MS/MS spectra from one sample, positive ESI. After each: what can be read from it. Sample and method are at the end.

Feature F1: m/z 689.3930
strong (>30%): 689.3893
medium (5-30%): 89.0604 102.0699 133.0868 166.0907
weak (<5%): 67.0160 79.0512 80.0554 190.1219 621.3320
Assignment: Mass differences fit C5H8 to 621.3320. No formula scored well. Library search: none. Elutes at 779 s.

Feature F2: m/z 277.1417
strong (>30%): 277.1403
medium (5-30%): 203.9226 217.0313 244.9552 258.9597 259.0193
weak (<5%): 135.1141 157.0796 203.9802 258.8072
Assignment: Ion formula C14H22NaO4+; adduct and structure open. This ion alone may not settle the call. Elutes at 780 s.

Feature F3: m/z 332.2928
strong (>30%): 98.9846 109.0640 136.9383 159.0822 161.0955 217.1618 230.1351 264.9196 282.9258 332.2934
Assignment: Tentative composition C20H39NNaO+. This ion alone may not settle the call. Much of the strong signal is not assigned to this ion. Elutes at 813 s.

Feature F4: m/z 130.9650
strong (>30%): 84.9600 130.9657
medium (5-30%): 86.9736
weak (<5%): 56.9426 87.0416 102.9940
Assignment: Reads as inorganic or metal-containing ion. A better scan would help confirm this. Elutes at 775 s.

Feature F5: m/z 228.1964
strong (>30%): 55.0540 [C4H7+ (loss of C9H19NO2)] 67.0541 [C5H7+ (loss of C8H19NO2)] 81.0694 [C6H9+ (loss of C7H17NO2)] 83.0856 [C6H11+ (loss of C7H15NO2)] 95.0851 [C7H11+ (loss of C6H15NO2)] 97.0656 [C6H9O+ (loss of C7H17NO)] 109.1015 [C8H13+ (loss of C5H13NO2)] 123.1175 [C9H15+ (loss of C4H11NO2)] 175.1468 [C13H19+ (loss of 2 H2O + NH3)]
medium (5-30%): 97.1004 [C7H13+ (loss of C6H13NO2)]
Assignment: Ion formula C13H26NO2+; adduct and structure open. A better scan would help confirm this. Elutes at 795 s.

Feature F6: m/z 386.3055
strong (>30%): 135.0814 [C9H11O+] 191.1433 [C13H19O+ (loss of C12H21NO)]
medium (5-30%): 105.0703 [C8H9+]
weak (<5%): 91.0396 200.2352 283.2495 328.3428
Assignment: Tentative composition C25H40NO2+. Elutes at 839 s.

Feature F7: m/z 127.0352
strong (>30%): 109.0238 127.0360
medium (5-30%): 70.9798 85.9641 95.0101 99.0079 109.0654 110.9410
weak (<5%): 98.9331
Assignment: Mass differences fit H2O to 109.0238, CH4O to 95.0101. Formula candidates: C4H8NaO3+ (39% of fragment height). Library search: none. Elutes at 788 s.

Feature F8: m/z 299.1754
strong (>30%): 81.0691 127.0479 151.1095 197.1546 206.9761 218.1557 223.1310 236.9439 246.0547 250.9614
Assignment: No formula scored well. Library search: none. Elutes at 833 s.

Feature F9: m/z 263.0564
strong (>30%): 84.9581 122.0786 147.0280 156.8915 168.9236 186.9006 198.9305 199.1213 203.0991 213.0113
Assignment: No formula scored well. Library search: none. Elutes at 809 s.

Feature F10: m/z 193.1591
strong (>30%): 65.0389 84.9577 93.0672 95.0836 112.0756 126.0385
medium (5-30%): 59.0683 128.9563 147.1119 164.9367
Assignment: Tentative composition C13H21O+. Much of the strong signal is not assigned to this ion. Elutes at 799 s.

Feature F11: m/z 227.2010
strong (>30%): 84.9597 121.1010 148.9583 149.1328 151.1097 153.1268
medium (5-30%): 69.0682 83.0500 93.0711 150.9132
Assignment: No formula scored well. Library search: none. Elutes at 841 s.

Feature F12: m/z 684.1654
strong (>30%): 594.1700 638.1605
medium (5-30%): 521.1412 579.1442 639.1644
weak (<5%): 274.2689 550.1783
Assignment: Mass differences fit CH2O2 to 638.1605. Formula candidates: C22H38NO21S+ (90% of fragment height). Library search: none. Elutes at 827 s.

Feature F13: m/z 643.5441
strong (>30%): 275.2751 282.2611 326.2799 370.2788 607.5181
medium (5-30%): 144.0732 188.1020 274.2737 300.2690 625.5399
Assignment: Mass differences fit 2 H2O to 607.5181. No formula scored well. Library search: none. Elutes at 826 s.

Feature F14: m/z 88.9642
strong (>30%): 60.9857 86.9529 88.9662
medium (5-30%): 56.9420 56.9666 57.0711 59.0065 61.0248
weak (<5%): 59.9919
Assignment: Reads as inorganic or metal-containing ion. Elutes at 787 s.

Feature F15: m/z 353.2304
strong (>30%): 111.0431 [C6H7O2+] 129.0560 [C6H9O3+] 137.0536 169.0461 173.1319 [C13H17+ (loss of C7H16O5)] 189.1645 [C14H21+ (loss of C6H12O5)] 275.0619 277.1793 [C17H25O3+ (loss of C3H8O2)] 335.1465 353.2273 [precursor]
Assignment: Tentative composition C20H33O5+. Elutes at 796 s.

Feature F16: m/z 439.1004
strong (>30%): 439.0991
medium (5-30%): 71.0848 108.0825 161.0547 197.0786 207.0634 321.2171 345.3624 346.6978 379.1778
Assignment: Tentative composition C21H20NaO9+. A better scan would help confirm this. Elutes at 831 s.

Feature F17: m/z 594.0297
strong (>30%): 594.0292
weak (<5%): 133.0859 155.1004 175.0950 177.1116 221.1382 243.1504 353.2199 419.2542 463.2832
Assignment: No formula scored well. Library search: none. Elutes at 762 s.

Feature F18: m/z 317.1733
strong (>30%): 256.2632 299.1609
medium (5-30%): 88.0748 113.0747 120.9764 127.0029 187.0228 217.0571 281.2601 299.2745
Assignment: Tentative composition C17H26NaO4+. This ion alone may not settle the call. Much of the strong signal is not assigned to this ion. Elutes at 832 s.

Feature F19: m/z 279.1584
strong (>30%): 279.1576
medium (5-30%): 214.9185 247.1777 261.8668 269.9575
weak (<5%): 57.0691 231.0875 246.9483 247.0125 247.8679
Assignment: No formula scored well. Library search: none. Elutes at 810 s.

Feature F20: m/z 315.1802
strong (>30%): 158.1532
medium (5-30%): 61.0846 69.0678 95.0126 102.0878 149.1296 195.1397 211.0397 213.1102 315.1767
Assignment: No formula scored well. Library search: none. Elutes at 784 s.

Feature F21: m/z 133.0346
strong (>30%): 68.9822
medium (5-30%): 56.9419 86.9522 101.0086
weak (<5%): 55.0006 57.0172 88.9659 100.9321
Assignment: Reads as magnesium adduct ion (MgC3H9O4+). Elutes at 774 s.

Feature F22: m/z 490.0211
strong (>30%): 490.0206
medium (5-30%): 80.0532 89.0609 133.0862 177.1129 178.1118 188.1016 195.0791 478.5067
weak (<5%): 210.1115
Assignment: No formula scored well. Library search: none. Elutes at 764 s.

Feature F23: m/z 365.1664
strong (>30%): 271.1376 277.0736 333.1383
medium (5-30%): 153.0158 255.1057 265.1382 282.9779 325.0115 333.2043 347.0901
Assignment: Mass differences fit CH4O to 333.1383. No formula scored well. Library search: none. Elutes at 836 s.

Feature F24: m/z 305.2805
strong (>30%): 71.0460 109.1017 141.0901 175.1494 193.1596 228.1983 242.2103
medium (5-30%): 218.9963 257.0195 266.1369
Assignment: No formula scored well. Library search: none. Elutes at 798 s.

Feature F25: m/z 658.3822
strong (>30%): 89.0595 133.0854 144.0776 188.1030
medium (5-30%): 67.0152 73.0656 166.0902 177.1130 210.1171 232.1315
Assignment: Formula candidates: C35H58NNaO7P+ (97% of fragment height). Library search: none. Elutes at 765 s.

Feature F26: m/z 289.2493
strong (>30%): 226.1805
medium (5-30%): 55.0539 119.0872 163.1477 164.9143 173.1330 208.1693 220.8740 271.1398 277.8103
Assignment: Formula candidates: C15H33N2O3+ (46% of fragment height). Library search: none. Elutes at 792 s.

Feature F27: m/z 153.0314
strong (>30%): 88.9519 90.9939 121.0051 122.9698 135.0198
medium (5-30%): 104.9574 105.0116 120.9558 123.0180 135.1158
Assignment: Mass differences fit H2O to 135.0198, CH4O to 121.0051. No formula scored well. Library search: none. Elutes at 818 s.

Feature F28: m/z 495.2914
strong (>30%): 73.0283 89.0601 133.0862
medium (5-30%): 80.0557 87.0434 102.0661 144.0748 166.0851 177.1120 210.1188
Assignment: No formula scored well. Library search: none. Elutes at 769 s.

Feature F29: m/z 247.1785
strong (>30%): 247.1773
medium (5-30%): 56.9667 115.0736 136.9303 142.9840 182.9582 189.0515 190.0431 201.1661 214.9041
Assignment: Tentative composition C13H24N2NaO+. This ion alone may not settle the call. Much of the strong signal is not assigned to this ion. Elutes at 807 s.

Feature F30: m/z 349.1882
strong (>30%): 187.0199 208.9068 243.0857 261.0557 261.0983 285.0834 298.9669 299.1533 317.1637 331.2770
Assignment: Mass differences fit CH4O to 317.1637. No formula scored well. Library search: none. Elutes at 836 s.

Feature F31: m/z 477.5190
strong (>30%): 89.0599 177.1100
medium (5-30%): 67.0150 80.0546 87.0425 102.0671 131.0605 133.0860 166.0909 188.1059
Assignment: No formula scored well. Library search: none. Elutes at 763 s.

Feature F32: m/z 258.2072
strong (>30%): 85.1011 [C6H13+ (loss of C8H15NO3)] 90.0900 [C4H12NO+ (loss of C10H16O2)] 97.0998 [C7H13+ (loss of C7H15NO3)] 110.0960 [C7H12N+ (loss of C7H16O3)] 120.9248 121.0978 135.1150 [C10H15+ (loss of C4H13NO3)] 177.1615 [C13H21+ (loss of CH7NO3)] 194.1869 240.1944 [C14H26NO2+ (loss of H2O)]
Assignment: Tentative composition C14H28NO3+. Elutes at 842 s.

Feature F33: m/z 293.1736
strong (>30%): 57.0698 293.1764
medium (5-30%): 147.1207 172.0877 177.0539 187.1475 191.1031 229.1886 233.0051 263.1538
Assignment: Tentative composition C17H25O4+. Elutes at 796 s.

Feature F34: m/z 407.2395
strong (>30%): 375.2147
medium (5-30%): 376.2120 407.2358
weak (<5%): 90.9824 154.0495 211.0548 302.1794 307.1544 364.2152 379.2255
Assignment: Mass differences fit CH4O to 375.2147. Formula candidates: C18H35N2O8+ (68% of fragment height). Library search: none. Elutes at 797 s.

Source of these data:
Organism or sample type: Mus musculus
MS platform: 6545 Q-TOF LC/MS
Material: bronchoalveolar lavage fluid
Treatment: sham (no EV treatment)
Extract: chloroform-methanol-water (1:3:1)
Latitude and longitude as deposited: 40.00 N, 83.02 W
Health: ARDS model
Project: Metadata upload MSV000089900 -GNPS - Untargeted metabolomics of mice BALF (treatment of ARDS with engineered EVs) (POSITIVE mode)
Keywords: BALF, Mouse, ARDS, Extracellular vesicles
